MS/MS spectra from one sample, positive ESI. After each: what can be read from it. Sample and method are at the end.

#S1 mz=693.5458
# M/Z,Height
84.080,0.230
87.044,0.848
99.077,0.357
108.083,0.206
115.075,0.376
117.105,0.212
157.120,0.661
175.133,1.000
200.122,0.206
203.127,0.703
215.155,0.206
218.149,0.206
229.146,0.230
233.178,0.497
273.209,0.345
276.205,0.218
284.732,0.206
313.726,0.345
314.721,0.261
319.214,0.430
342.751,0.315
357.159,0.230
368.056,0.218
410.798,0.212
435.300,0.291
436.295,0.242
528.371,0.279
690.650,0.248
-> By mass alone: 87.044 C4H7O2+, 84.080 C5H10N+. It comes off at 16.4 min.

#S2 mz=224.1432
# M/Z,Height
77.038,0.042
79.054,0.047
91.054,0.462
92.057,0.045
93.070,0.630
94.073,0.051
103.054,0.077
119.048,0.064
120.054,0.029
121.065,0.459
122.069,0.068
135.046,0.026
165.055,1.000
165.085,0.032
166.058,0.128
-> Formula candidates: C11H18N3O2+ 0.09. It comes off at 16.9 min.

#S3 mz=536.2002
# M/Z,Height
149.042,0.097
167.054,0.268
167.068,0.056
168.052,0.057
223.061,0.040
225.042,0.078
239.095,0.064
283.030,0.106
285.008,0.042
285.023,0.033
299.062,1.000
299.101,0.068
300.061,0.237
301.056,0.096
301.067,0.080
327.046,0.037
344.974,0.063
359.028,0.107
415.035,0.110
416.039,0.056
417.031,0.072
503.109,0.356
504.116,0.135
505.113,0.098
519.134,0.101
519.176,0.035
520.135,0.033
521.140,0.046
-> Reads as siloxane background ion. It comes off at 16.2 min.

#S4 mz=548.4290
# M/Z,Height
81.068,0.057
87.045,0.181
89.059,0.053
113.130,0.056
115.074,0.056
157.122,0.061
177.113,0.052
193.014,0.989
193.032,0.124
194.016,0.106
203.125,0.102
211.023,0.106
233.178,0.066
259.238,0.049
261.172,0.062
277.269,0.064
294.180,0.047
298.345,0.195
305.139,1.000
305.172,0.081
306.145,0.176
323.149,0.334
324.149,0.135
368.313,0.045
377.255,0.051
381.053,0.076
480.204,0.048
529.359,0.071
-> By mass alone: 89.059 C4H9O2+, 87.045 C4H7O2+. It comes off at 16.2 min.

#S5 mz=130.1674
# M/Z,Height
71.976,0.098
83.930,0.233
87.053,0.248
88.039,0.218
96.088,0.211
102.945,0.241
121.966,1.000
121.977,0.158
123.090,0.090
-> No annotation. It comes off at 16.8 min.

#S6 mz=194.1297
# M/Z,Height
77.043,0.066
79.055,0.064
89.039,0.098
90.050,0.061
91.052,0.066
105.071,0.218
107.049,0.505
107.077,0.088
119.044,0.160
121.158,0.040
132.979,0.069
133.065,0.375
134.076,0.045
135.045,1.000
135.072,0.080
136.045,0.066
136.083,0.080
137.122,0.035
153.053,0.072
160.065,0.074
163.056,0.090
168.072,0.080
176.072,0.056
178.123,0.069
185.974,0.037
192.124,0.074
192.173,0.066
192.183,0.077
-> Ion formula probably C10H16N3O+. A better scan would help confirm this. Some main peaks are unassigned, so the spectrum may be mixed. It comes off at 16.5 min.

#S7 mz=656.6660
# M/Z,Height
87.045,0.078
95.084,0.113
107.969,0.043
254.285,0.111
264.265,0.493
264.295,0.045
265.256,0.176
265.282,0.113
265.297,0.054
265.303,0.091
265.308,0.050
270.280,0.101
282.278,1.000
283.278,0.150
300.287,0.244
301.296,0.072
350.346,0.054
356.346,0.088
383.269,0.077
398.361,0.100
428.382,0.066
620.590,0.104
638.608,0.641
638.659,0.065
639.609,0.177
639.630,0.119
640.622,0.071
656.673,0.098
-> Neutral losses: NH3 to 639.630. By mass alone: 87.045 C4H7O2+. It comes off at 16.0 min.

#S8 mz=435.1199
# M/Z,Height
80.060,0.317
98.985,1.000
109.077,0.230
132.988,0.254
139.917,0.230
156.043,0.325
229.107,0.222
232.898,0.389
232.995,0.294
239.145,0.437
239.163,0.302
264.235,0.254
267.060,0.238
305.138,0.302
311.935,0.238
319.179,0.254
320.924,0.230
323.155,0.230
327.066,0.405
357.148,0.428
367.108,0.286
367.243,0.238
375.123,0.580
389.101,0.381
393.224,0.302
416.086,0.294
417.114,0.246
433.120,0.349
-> By mass alone: 109.077 C6H9N2+. It comes off at 16.9 min.

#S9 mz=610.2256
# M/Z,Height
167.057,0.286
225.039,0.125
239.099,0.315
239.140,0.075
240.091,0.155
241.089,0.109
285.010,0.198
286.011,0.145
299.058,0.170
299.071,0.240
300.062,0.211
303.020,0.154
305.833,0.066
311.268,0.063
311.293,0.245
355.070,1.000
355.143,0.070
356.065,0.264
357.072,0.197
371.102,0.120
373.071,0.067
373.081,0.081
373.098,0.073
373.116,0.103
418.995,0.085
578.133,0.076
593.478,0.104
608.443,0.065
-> Reads as siloxane background ion. A better scan would help confirm this. It comes off at 16.7 min.

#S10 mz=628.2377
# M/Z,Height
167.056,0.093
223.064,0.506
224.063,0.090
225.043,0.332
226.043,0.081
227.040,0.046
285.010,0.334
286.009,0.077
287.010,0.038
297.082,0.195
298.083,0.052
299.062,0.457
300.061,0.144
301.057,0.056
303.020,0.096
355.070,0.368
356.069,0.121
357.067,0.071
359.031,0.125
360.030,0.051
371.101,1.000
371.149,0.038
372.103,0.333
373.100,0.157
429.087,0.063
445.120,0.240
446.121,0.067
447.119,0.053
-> Reads as siloxane background ion. It comes off at 16.3 min.

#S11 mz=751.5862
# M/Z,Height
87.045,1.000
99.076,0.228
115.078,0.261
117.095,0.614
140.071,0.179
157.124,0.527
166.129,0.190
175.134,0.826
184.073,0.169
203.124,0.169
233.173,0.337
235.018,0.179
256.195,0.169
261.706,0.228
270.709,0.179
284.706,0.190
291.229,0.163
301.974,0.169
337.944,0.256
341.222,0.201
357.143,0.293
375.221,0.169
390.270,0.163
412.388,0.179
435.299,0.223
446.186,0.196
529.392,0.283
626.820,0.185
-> By mass alone: 157.124 C9H17O2+, 87.045 C4H7O2+. It comes off at 16.3 min.

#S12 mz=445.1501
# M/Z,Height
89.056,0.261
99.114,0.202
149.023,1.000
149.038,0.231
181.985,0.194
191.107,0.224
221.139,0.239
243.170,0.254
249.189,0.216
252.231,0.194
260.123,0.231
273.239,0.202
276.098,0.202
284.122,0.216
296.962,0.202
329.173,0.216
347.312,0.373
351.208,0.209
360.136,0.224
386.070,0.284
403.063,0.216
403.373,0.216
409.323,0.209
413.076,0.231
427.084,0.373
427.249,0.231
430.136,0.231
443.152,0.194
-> Neutral losses: C3H9N to 386.070. It comes off at 16.4 min.

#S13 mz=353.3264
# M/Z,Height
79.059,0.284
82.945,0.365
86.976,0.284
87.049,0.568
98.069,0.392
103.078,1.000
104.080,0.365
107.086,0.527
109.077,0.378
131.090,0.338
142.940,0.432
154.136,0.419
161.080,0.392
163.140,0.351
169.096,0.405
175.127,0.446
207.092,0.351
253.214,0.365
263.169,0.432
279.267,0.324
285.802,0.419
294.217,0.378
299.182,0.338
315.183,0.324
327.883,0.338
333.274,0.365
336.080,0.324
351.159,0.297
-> By mass alone: 109.077 C6H9N2+, 107.086 C8H11+. It comes off at 16.7 min.

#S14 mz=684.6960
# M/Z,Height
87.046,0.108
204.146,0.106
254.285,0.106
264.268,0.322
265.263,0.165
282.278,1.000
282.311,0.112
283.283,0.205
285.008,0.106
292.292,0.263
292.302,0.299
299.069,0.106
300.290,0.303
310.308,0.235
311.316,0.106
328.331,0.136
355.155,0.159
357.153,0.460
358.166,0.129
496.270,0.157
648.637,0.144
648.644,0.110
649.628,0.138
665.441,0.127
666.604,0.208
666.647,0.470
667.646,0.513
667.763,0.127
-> Formula candidates: C43H90NO4+ 0.15. It comes off at 16.8 min.

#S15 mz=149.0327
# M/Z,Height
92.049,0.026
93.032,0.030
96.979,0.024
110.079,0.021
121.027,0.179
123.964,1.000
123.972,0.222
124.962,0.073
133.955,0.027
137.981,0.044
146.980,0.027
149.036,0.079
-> Reads as inorganic or metal-containing ion. It comes off at 16.6 min.

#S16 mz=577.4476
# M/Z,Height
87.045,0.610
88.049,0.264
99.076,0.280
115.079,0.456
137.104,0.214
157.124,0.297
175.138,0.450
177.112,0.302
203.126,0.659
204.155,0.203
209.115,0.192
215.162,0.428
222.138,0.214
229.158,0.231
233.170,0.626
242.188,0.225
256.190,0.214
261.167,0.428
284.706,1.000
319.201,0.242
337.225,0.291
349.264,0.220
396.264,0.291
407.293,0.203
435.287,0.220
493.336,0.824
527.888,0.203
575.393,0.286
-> By mass alone: 157.124 C9H17O2+, 87.045 C4H7O2+. It comes off at 16.4 min.

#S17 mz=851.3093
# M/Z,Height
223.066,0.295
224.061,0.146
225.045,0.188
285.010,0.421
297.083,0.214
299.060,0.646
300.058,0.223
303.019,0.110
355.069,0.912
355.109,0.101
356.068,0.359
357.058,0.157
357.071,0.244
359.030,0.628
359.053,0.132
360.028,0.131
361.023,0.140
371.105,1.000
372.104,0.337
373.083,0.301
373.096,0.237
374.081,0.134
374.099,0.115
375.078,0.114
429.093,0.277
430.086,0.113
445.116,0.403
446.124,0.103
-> Reads as siloxane background ion. It comes off at 16.7 min.

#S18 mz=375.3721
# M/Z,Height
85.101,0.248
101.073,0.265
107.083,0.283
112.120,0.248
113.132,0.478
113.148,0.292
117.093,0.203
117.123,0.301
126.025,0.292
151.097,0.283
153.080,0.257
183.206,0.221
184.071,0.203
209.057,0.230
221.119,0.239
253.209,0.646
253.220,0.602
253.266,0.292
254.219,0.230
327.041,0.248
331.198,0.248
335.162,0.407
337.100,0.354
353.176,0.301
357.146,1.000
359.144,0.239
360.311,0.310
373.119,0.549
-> By mass alone: 113.132 C8H17+, 101.073 C4H9N2O+, 85.101 C6H13+. It comes off at 16.6 min.

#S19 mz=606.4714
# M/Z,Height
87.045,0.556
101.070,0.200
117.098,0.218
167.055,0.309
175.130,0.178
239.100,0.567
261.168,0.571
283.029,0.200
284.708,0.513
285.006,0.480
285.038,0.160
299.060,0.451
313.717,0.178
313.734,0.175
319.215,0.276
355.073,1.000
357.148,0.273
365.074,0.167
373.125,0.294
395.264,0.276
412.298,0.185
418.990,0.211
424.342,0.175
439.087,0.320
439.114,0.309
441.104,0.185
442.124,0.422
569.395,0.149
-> By mass alone: 101.070 C4H9N2O+, 87.045 C4H7O2+. It comes off at 16.8 min.
